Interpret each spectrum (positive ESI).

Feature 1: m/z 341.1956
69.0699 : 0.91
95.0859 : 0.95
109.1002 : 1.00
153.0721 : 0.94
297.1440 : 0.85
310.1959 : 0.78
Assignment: Tentative composition C18H29O6+. A better scan would help confirm this. The spectrum may be mixed. RT 193 s. Energy setting: 30.
Peak assignments: m/z 69.0699 C5H9+ | m/z 95.0859 C7H11+ | m/z 109.1002 C8H13+

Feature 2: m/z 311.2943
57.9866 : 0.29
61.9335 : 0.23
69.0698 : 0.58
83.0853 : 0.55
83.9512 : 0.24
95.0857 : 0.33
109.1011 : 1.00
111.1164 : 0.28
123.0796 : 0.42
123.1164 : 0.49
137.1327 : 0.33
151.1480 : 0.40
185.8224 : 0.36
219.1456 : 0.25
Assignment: Tentative composition C20H39O2+. RT 193 s. Energy setting: 30.
Peak assignments: m/z 69.0698 C5H9+ | m/z 83.0853 C6H11+ | m/z 95.0857 C7H11+ | m/z 109.1011 C8H13+ | m/z 111.1164 C8H15+ | m/z 123.0796 C8H11O+ | m/z 123.1164 C9H15+ | m/z 137.1327 C10H17+ | m/z 151.1480 C11H19+

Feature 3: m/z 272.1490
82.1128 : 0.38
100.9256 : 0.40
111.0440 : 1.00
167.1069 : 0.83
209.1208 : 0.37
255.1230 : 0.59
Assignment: Tentative composition C13H22NO5+. RT 194 s. Energy setting: 30.
Peak assignments: m/z 111.0440 C6H7O2+ | m/z 167.1069 C10H15O2+ | m/z 255.1230 C13H19O5+

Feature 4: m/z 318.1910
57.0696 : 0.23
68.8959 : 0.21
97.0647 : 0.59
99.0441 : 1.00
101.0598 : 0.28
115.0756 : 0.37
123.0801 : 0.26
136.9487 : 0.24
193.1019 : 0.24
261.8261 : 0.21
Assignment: Tentative composition C15H28NO6+. RT 193 s. Energy setting: 30.
Peak assignments: m/z 57.0696 C4H9+ | m/z 97.0647 C6H9O+ | m/z 99.0441 C5H7O2+ | m/z 101.0598 C5H9O2+ | m/z 115.0756 C6H11O2+ | m/z 123.0801 C8H11O+

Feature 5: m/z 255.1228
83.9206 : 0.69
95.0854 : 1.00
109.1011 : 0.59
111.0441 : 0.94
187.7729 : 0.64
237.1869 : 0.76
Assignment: Tentative composition C13H19O5+. A better scan would help confirm this. The spectrum may be mixed. RT 194 s. Energy setting: 30.
Peak assignments: m/z 95.0854 C7H11+ | m/z 109.1011 C8H13+ | m/z 111.0441 C6H7O2+

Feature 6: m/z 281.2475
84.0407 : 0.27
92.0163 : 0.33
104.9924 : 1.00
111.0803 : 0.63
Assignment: Tentative composition C18H33O2+. A better scan would help confirm this. Much of the strong signal is not assigned to this ion. The spectrum may be mixed. RT 195 s. Energy setting: 30.

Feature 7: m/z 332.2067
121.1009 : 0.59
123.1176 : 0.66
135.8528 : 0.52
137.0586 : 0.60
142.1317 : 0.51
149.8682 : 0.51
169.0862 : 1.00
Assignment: Tentative composition C16H30NO6+. A better scan would help confirm this. The spectrum may be mixed. RT 193 s. Energy setting: 30.
Peak assignments: m/z 121.1009 C9H13+ | m/z 123.1176 C9H15+ | m/z 137.0586 C8H9O2+ | m/z 169.0862 C9H13O3+

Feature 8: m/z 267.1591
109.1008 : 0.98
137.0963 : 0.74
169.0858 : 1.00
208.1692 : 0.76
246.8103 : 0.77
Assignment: Tentative composition C15H23O4+. RT 194 s. Energy setting: 30.
Peak assignments: m/z 109.1008 C8H13+ | m/z 137.0963 C9H13O+ | m/z 169.0858 C9H13O3+

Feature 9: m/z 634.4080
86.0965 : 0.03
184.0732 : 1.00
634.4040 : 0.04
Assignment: Tentatively the lipid PC 24:2;O (C32H60NO9P, [M+H]+). RT 194 s. Energy setting: 30.
Peak assignments: m/z 184.0732 C5H15NO4P+ | m/z 634.4040 C32H61NO9P+ (precursor)

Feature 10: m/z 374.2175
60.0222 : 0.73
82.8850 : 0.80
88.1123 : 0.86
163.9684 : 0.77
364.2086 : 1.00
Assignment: Tentative composition C18H32NO7+. A better scan would help confirm this. Much of the strong signal is not assigned to this ion. RT 195 s. Energy setting: 30.

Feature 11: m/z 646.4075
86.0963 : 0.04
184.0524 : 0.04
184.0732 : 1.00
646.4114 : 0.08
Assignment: Tentative composition C33H61NO9P+. RT 193 s. Energy setting: 30.
Peak assignments: m/z 184.0732 C5H15NO4P+ | m/z 646.4114 C33H61NO9P+ (precursor)

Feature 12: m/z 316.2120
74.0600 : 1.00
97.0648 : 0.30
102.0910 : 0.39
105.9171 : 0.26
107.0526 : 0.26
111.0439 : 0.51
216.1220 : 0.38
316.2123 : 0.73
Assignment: Tentative composition C16H30NO5+. The spectrum may be mixed. RT 195 s. Energy setting: 30.
Peak assignments: m/z 74.0600 C3H8NO+ | m/z 97.0648 C6H9O+ | m/z 102.0910 C5H12NO+ | m/z 111.0439 C6H7O2+ | m/z 216.1220 C10H18NO4+ | m/z 316.2123 C16H30NO5+ (precursor)
Ranked candidates for C16H29NO5 [M+H]+: COC(=O)CCC(=O)OCCN1C(C)(C)CC(O)CC1(C)C: 0.08 | COC(=O)CCCCC(=O)OC1CC(C)(C)N(O)C(C)(C)C1: 0.04 | CC1(C)CC(OCCCC(O)C=CC(=O)O)CC(C)(C)N1O: 0.04 | something else: 0.84

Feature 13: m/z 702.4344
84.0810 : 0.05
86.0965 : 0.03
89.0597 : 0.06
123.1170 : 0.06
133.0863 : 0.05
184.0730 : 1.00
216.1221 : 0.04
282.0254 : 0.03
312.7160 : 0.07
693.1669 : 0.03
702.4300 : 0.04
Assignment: Tentatively the lipid PS 30:3 (C36H64NO10P, [M+H]+). RT 194 s. Energy setting: 30.
Peak assignments: m/z 84.0810 C5H10N+ | m/z 123.1170 C9H15+ | m/z 184.0730 C5H15NO4P+ | m/z 216.1221 C10H18NO4+ | m/z 702.4300 C36H65NO10P+ (precursor)

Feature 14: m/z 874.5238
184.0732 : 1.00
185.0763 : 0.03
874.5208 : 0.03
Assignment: Tentative composition C48H77NO11P+. Likely class: Glycerophospholipids. RT 193 s. Energy setting: 30.
Peak assignments: m/z 184.0732 C5H15NO4P+ | m/z 874.5208 C48H77NO11P+ (precursor)

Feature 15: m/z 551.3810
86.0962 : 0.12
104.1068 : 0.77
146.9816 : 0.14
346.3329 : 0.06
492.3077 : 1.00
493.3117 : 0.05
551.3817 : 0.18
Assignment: Losses from the precursor: C3H9N to 492.3077. Small ions: 104.1068 C5H14NO+, 86.0962 C5H12N+. Possible markers: 104.1068 (choline). Formula: undetermined. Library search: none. RT 193 s. Energy setting: 30.

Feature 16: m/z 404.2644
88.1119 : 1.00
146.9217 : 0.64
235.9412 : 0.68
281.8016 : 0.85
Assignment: Tentative composition C20H38NO7+. A better scan would help confirm this. Much of the strong signal is not assigned to this ion. The spectrum may be mixed. RT 195 s. Energy setting: 30.

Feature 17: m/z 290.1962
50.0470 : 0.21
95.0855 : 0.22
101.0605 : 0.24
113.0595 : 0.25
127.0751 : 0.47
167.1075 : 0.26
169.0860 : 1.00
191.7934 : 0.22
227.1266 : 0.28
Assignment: Ion C14H28NO5+, likely [M+NH4]+ of C14H24O5; structure open. Much of the strong signal is not assigned to this ion. The spectrum may be mixed. RT 193 s. Energy setting: 30.

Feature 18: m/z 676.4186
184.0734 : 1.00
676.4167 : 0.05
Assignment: Probably PC 26:3;O2, C34H62NO10P, as [M+H]+. RT 194 s. Energy setting: 30.
Peak assignments: m/z 184.0734 C5H15NO4P+ | m/z 676.4167 C34H63NO10P+ (precursor)

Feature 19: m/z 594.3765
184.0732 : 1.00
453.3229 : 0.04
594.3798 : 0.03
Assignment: Probably PC 21:1;O, C29H56NO9P, as [M+H]+. RT 193 s. Energy setting: 30.
Peak assignments: m/z 184.0732 C5H15NO4P+ | m/z 594.3798 C29H57NO9P+ (precursor)

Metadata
Acquired on: Thermo Orbitrap ID-X Tribrid
Study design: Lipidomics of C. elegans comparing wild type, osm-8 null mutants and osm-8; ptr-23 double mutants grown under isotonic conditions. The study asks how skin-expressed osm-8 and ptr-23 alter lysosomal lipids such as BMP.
Run details: run type: pooled QC; method: positive mode lipidomics, C18; material: Worms; chromatography: Reversed phase; Thermo Accucore Vanquish C18+ UHPLC (100 x 2.1mm, 1.5um)
Title: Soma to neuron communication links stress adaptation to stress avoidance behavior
